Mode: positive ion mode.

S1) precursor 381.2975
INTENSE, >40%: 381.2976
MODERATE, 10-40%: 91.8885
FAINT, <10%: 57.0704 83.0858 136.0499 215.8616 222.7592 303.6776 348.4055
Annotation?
Ion formula C21H42NaO4+; adduct and structure open. This ion alone may not settle the call. Observed at 7.1 min.

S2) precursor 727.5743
INTENSE, >40%: 184.0738 [C5H15NO4P+]
MODERATE, 10-40%: 57.0704 [C4H9+] 59.0496 [C3H7O+] 71.0858 [C5H11+] 86.0965 [C5H12N+] 89.0598 133.0863 146.9821
FAINT, <10%: 55.0547 [C4H7+] 57.0340 [C3H5O+] 67.0546 69.0702 [C5H9+] 73.0287 81.0701 [C6H9+] 83.0857 85.1013 [C6H13+] 87.0442 [C4H7O2+] 95.0856 [C7H11+] 101.0600 [C5H9O2+] 103.0754 [C5H11O2+] 121.1014 147.1020 337.2736 [C21H37O3+] 339.2903 [C21H39O3+]
Annotation?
Likely formula C41H79N2O6P ([M+H]+, ion C41H80N2O6P+). (p = 0.72). Observed at 7.1 min.

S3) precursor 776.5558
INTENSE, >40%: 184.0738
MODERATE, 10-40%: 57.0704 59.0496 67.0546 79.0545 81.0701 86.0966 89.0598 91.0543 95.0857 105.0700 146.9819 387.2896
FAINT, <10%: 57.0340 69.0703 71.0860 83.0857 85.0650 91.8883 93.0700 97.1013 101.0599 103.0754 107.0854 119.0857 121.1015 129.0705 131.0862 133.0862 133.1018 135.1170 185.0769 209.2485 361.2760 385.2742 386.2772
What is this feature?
By mass alone: 135.1170 C10H15+, 133.0862 C6H13O3+, 121.1015 C9H13+, 119.0857 C9H11+, 105.0700 C8H9+, 103.0754 C5H11O2+, 101.0599 C5H9O2+, 95.0857 C7H11+, 93.0700 C7H9+, 91.0543 C7H7+, 89.0598 C4H9O2+, 86.0966 C5H12N+, 83.0857 C6H11+, 81.0701 C6H9+, 79.0545 C6H7+, 69.0703 C5H9+, 67.0546 C5H7+, 59.0496 C3H7O+, 57.0704 C4H9+. Observed at 7.1 min.

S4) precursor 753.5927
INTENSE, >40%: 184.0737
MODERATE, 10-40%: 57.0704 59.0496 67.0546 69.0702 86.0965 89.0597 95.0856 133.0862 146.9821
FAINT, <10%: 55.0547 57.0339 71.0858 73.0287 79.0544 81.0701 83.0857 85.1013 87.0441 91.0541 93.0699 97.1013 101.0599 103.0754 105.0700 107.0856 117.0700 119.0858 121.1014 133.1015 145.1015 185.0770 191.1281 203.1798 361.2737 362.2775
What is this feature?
By mass alone: 133.1015 C10H13+, 133.0862 C6H13O3+, 121.1014 C9H13+, 119.0858 C9H11+, 103.0754 C5H11O2+, 97.1013 C7H13+, 95.0856 C7H11+, 91.0541 C7H7+, 89.0597 C4H9O2+, 86.0965 C5H12N+, 85.1013 C6H13+, 83.0857 C6H11+, 81.0701 C6H9+, 79.0544 C6H7+, 71.0858 C5H11+, 69.0702 C5H9+, 67.0546 C5H7+, 59.0496 C3H7O+, 57.0704 C4H9+, 57.0339 C3H5O+, 55.0547 C4H7+. Observed at 7.2 min.

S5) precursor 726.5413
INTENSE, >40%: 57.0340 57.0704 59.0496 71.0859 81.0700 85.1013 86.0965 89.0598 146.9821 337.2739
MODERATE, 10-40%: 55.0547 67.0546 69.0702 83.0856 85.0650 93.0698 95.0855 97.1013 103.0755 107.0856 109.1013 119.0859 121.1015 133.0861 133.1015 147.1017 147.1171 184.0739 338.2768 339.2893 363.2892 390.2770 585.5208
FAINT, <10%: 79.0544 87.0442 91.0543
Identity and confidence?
By mass alone: 147.1171 C11H15+, 147.1017 C7H15O3+, 133.1015 C10H13+, 133.0861 C6H13O3+, 121.1015 C9H13+, 119.0859 C9H11+, 109.1013 C8H13+, 107.0856 C8H11+, 103.0755 C5H11O2+, 97.1013 C7H13+, 95.0855 C7H11+, 93.0698 C7H9+, 91.0543 C7H7+, 89.0598 C4H9O2+, 87.0442 C4H7O2+, 86.0965 C5H12N+, 85.1013 C6H13+, 85.0650 C5H9O+, 83.0856 C6H11+, 81.0700 C6H9+, 79.0544 C6H7+, 71.0859 C5H11+, 69.0702 C5H9+, 67.0546 C5H7+, 59.0496 C3H7O+, 57.0704 C4H9+, 57.0340 C3H5O+, 55.0547 C4H7+. Observed at 7.3 min.

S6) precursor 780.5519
INTENSE, >40%: 86.0965 [C5H12N+] 146.9821 184.0738 [C5H15NO4P+]
MODERATE, 10-40%: 81.0701 [C6H9+] 95.0856 [C7H11+]
FAINT, <10%: 57.0704 [C4H9+] 67.0546 [C5H7+] 71.0858 [C5H11+] 83.0857 109.1013 [C8H13+] 125.0001 [C2H6O4P+] 597.4863
Best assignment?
Best ion formula, uncertain: C44H79NO8P+. Likely class: Glycerophospholipids. (p = 0.69). Observed at 7.5 min.

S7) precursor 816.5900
INTENSE, >40%: 86.0966 [C5H12N+] 146.9821 [C2H5NaO4P+] 184.0737
MODERATE, 10-40%: 55.0548 [C4H7+] 57.0705 [C4H9+] 69.0703 [C5H9+] 71.0859 [C5H11+] 83.0858 [C6H11+] 95.0857 [C7H11+] 97.1015 [C7H13+]
FAINT, <10%: 58.0321 63.8851 67.0547 [C5H7+] 68.9107 81.0702 [C6H9+] 85.1015 [C6H13+] 93.0701 [C7H9+] 103.8689 123.1400 125.0003 149.1460 170.2166 466.3856 489.3416 529.0180 577.5436 628.8542
Identity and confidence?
Best ion formula, uncertain: C46H84NNaO7P+. Likely class: Glycerophospholipids. (p = 0.57). Observed at 7.6 min.

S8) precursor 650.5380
INTENSE, >40%: 95.0856 [C7H11+] 339.2896 [C21H39O3+]
MODERATE, 10-40%: 57.0703 [C4H9+] 59.0496 [C3H7O+] 67.0546 [C5H7+] 69.0702 [C5H9+] 71.0494 [C4H7O+] 81.0700 [C6H9+] 83.0856 [C6H11+] 89.0597 93.0700 [C7H9+] 97.1013 [C7H13+] 107.0855 [C8H11+] 109.1013 [C8H13+] 119.0857 [C9H11+] 121.1013 [C9H13+] 133.1017 [C10H13+] 135.1172 [C10H15+] 147.1171 [C11H15+] 149.1327 [C11H17+] 161.1324 [C12H17+] 217.1950 [C16H25+] 340.2939
FAINT, <10%: 55.0547 [C4H7+] 57.0340 [C3H5O+] 79.0545 [C6H7+] 91.0543 [C7H7+] 103.0752 [C5H11O2+] 163.1481 [C12H19+] 195.1224 [C8H19O5+] 237.7331 256.0904 434.6985 574.8000 604.0444 605.4450
Best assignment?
Likely formula C39H68O6 ([M+NH4]+, ion C39H72NO6+). Likely class: Glycerolipids. (p = 0.90). Observed at 7.7 min.

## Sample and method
Sample origin: Homo sapiens
Acquired on: Q Exactive
Study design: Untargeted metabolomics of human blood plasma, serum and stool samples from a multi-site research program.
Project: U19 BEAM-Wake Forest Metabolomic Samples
